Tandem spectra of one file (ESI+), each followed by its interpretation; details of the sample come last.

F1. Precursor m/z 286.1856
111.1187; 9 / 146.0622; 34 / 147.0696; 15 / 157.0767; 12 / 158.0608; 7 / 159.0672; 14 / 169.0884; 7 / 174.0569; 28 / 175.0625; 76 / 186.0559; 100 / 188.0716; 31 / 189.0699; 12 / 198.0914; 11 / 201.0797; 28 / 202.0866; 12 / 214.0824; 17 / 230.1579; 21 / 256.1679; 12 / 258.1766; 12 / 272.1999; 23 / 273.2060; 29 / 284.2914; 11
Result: Likely calcium adduct ion: CaC15H29NNa+. Retention time: 6.3 min.

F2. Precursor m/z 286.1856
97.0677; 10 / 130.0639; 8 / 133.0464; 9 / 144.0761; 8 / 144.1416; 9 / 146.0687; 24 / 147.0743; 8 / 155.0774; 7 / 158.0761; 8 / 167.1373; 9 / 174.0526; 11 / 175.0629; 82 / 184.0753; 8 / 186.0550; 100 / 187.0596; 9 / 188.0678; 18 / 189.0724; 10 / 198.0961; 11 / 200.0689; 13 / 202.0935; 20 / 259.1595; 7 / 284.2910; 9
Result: Likely calcium adduct ion: CaC17H28N+. A better scan would help confirm this. Retention time: 6.5 min.

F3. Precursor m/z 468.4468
81.0667; 8 / 85.0935; 9 / 95.0879; 7 / 97.1059; 5 / 102.0940; 17 / 123.1235; 6 / 198.9985; 6 / 261.1551; 5 / 311.0441; 5 / 311.2935; 55 (C20H39O2+) / 312.3029; 8 / 328.3228; 30 (C20H42NO2+) / 329.1860; 5 / 352.2660; 8 / 366.3558; 6 / 368.3532; 100 (C23H46NO2+) / 369.3620; 31 / 465.2925; 6 / 468.4420; 55 (C29H58NO3+ (precursor))
Result: [M+H]+ of C29H57NO3; a weak lead is CCCCCCCCCCCCCCCCCC(=O)OCCN1C(C)(C)CC(O)CC1(C)C or something close to it. A better scan would help confirm this. Retention time: 6.3 min.
Possible structures for C29H57NO3 [M+H]+ (probability): CCCCCCCCCCCCCCCCCC(=O)OCCN1C(C)(C)CC(O)CC1(C)C: 0.60; not listed: 0.40

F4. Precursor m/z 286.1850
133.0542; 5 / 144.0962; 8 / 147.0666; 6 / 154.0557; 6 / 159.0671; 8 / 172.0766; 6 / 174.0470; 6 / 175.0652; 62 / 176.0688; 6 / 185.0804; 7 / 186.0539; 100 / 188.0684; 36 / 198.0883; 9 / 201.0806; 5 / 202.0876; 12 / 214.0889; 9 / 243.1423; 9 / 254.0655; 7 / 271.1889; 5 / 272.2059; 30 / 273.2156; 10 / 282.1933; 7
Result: Likely calcium adduct ion: CaC15H29NNa+. A better scan would help confirm this. Retention time: 6.3 min.

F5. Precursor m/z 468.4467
102.0917; 7 (C5H12NO+) / 109.0985; 7 / 123.1229; 5 / 184.1748; 5 / 233.1585; 6 / 299.2307; 6 / 304.2016; 7 / 311.2949; 40 (C20H39O2+) / 312.2918; 24 (C19H38NO2+) / 328.3219; 15 (C20H42NO2+) / 368.3498; 100 (C23H46NO2+) / 369.3521; 18 / 425.4325; 8 (C28H57O2+) / 426.3006; 8
Result: [M+H]+ of C29H57NO3; a weak lead is CCCCCCCCCCCCCCCCCC(=O)OCCN1C(C)(C)CC(O)CC1(C)C or something close to it. Likely class: Fatty Acyls. Retention time: 6.5 min.
Possible structures for C29H57NO3 [M+H]+ (probability): CCCCCCCCCCCCCCCCCC(=O)OCCN1C(C)(C)CC(O)CC1(C)C: 0.61; not listed: 0.39

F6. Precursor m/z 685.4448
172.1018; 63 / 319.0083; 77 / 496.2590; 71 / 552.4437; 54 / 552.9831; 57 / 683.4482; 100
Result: Ion formula probably C42H63NaO4P+. Another ion of the same compound would help confirm this. Retention time: 6.3 min.

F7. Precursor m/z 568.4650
102.0920; 9 (C5H12NO+) / 162.0519; 5 / 175.0827; 9 / 202.0940; 8 / 244.1769; 7 / 268.1743; 8 (C11H26NO6+) / 272.2184; 8 / 286.1875; 9 / 294.0666; 29 / 298.2364; 6 (C17H32NO3+) / 311.3033; 16 / 312.3007; 11 / 328.3114; 19 / 357.1510; 8 / 368.3543; 100 (C23H46NO2+) / 369.3492; 29 / 370.3521; 8 / 394.3734; 10 / 456.2487; 8 / 523.2665; 7 / 529.4813; 6 / 561.4681; 7
Result: Ion formula probably C33H62NO6+. A better scan would help confirm this. Retention time: 6.4 min.
Possible structures for C33H61NO6 [M+H]+ (probability): CCCCCCCCCCCCCCCCCC(=O)OCCN1C(C)(C)CC(OC(=O)CCC(=O)O)CC1(C)C (in silico): 0.10; not listed: 0.90

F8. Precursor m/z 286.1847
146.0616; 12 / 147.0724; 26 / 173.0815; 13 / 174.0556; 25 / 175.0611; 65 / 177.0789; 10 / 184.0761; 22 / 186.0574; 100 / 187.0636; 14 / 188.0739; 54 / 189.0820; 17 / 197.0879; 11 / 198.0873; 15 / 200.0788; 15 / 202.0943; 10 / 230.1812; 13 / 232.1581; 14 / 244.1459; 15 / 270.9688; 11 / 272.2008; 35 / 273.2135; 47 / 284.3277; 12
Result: Likely calcium adduct ion: CaC15H29NNa+. A better scan would help confirm this. Retention time: 6.3 min.

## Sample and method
Species: Pseudomonas aeruginosa
MS platform: microTOF LC
Sample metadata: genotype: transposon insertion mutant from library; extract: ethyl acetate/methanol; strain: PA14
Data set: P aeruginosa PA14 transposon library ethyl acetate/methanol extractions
Tags: proteomics
MassIVE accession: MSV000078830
